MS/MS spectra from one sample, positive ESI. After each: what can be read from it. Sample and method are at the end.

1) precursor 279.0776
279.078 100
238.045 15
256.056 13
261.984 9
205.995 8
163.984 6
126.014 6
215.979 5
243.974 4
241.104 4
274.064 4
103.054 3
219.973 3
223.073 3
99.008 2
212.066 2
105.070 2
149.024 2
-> By mass alone: 105.070 C8H9+, 103.054 C8H7+, 99.008 C4H3O3+. No confident formula. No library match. RT = 612 s

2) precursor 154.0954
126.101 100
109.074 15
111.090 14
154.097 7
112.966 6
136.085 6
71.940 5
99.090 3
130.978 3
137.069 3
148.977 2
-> Neutral losses: CO to 126.101, HNCO to 111.090, CH3NO to 109.074. No confident formula. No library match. RT = 613 s

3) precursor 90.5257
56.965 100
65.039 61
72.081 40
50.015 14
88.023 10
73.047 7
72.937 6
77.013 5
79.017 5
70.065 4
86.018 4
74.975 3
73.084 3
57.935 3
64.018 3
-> No confident formula. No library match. RT = 613 s

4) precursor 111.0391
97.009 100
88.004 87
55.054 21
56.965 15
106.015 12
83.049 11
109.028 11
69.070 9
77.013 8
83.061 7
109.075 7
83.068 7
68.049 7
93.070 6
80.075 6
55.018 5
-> No confident formula. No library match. RT = 614 s

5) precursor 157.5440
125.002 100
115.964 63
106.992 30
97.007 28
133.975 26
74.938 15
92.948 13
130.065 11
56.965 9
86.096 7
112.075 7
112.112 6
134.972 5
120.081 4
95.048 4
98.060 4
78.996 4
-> No confident formula. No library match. RT = 614 s

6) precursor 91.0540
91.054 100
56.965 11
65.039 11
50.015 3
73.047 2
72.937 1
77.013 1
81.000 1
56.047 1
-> Best ion formula, uncertain: C7H7+. (p = 0.75). RT = 614 s.
Peaks:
- 50.015 = C4H2+•
- 65.039 = C5H5+ (loss of C2H2)
- 91.054 = C7H7+ (precursor)

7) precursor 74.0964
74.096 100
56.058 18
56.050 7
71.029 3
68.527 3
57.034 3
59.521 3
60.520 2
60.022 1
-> Best ion formula, uncertain: C4H12N+. RT = 615 s

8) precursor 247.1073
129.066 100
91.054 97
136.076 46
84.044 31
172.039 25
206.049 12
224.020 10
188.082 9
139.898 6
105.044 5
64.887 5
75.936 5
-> [M+H]+ of C13H14N2O3; best candidate, uncertain: Antineoplaston A10, O=C1CCC(NC(=O)Cc2ccccc2)C(=O)N1. (p = 0.66). RT = 615 s.
Peaks:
- 84.044 = C4H6NO+
- 91.054 = C7H7+
- 105.044 = C6H5N2+
- 129.066 = C5H9N2O2+
- 136.076 = C8H10NO+
- 172.039 = C10H6NO2+ (loss of C3H9NO)
Candidates, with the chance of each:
- 0.66 Antineoplaston A10, O=C1CCC(NC(=O)Cc2ccccc2)C(=O)N1 as [M+H]+
- 0.11 Phenylacetylglutamine, NC(=O)CCC(NC(=O)Cc1ccccc1)C(=O)O as [M+H-H2O]+
- 0.04 O=C1CCC(NC(=O)C2=CC=CCC=C2)C(=O)N1 as [M+H]+
- 0.19 not listed

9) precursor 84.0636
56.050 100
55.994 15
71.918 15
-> C4H7N2+; most likely C4H6N2 as [M+H]+. No structure assigned. The selected precursor is its M+1 isotope peak. (p = 0.75). RT = 615 s

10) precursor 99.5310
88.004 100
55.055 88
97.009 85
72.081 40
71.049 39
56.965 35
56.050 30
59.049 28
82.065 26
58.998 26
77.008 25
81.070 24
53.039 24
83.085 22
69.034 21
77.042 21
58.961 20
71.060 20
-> No confident formula. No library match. RT = 616 s

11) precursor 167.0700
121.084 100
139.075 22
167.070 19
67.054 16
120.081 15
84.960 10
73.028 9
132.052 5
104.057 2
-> Neutral losses: CO to 139.075. By mass alone: 73.028 C3H5O2+, 67.054 C5H7+. No confident formula. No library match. RT = 616 s

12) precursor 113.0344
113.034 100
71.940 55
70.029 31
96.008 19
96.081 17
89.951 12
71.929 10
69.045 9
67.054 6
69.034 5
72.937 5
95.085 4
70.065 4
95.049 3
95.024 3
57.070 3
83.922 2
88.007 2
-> [M+H]+ of C4H4N2O2; best candidate, uncertain: Uracil, O=c1cc[nH]c(=O)[nH]1. RT = 616 s

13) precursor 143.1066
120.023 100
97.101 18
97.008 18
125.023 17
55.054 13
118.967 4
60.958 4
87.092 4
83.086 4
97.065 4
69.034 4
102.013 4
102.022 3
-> C8H15O2+; most likely C8H14O2 as [M+H]+. No structure assigned. RT = 617 s

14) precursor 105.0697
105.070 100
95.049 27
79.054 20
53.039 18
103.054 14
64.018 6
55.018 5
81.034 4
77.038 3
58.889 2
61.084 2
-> Ion formula C8H9+; adduct and structure open. RT = 618 s

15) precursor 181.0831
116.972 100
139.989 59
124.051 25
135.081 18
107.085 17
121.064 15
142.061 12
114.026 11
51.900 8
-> By mass alone: 142.061 C5H8N3O2+, 124.051 C5H6N3O+. No confident formula. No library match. RT = 618 s

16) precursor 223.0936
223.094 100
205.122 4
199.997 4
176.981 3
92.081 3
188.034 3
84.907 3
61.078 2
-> Best ion formula, uncertain: C10H16NaO4+. May be an in-source fragment. RT = 618 s

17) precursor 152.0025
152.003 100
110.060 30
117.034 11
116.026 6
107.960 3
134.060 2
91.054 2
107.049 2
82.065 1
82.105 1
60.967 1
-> Best ion formula, uncertain: C5H8Cl2N+. RT = 619 s

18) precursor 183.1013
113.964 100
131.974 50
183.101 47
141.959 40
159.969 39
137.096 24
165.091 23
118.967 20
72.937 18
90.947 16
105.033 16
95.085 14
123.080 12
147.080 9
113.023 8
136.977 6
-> Reads as inorganic or metal-containing ion. (p = 0.80). RT = 620 s

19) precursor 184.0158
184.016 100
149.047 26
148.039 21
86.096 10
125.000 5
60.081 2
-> C8H7ClNO2+; most likely C8H6ClNO2 as [M+H]+. No structure assigned. (p = 0.84). RT = 621 s.
Peaks:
- 148.039 = C8H6NO2+ (loss of HCl)
- 149.047 = C8H7NO2+•
- 184.016 = C8H7ClNO2+ (precursor)

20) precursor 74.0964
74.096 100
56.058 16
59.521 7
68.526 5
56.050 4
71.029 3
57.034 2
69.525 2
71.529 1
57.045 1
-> Best ion formula, uncertain: C4H12N+. RT = 621 s

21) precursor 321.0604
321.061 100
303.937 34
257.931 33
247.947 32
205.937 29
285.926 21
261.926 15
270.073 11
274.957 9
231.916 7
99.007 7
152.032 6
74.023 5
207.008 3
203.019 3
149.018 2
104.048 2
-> Reads as inorganic or metal-containing ion. (p = 0.80). RT = 622 s

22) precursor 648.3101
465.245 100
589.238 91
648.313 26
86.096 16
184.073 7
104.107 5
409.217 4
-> C28H52NNaO12P+; most likely C28H52NO12P as [M+Na]+. No structure assigned. (p = 0.83). RT = 627 s.
Peaks:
- 86.096 = C5H12N+
- 104.107 = C5H14NO+
- 589.238 = C25H43NaO12P+ (loss of C3H9N)
- 648.313 = C28H52NNaO12P+ (precursor)

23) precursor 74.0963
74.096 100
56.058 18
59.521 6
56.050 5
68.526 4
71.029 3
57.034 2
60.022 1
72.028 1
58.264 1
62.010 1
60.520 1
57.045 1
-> Best ion formula, uncertain: C4H12N+. RT = 627 s

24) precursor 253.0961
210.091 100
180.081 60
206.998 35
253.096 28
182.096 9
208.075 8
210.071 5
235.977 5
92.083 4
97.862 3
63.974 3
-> Likely Carbamazepine-10,11-epoxide, NC(=O)N1c2ccccc2C2OC2c2ccccc21 or a close isomer (C15H12N2O2, [M+H]+). Class: Benzazepines. (p = 0.74). RT = 628 s.
Peaks:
- 180.081 = C13H10N+ (loss of C2H3NO2)
- 182.096 = C13H12N+ (loss of C2HNO2)
- 208.075 = C14H10NO+ (loss of CH3NO)
- 210.091 = C14H12NO+ (loss of HNCO)
- 253.096 = C15H13N2O2+ (precursor)
Candidates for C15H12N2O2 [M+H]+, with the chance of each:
- 0.30 Oxcarbazepine, NC(=O)N1c2ccccc2CC(=O)c2ccccc21
- 0.19 Carbamazepine-10,11-epoxide, NC(=O)N1c2ccccc2C2OC2c2ccccc21
- 0.51 not listed

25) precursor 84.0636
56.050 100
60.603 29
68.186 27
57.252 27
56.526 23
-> Best ion formula, uncertain: C4H7N2+. The selected precursor is its M+1 isotope peak. RT = 628 s

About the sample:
Organism or sample type: Homo sapiens
This injection: method: LC-MS/MS positive, data-dependent MS2 setting IE2; material: serum (reference material SRM 971)
Title: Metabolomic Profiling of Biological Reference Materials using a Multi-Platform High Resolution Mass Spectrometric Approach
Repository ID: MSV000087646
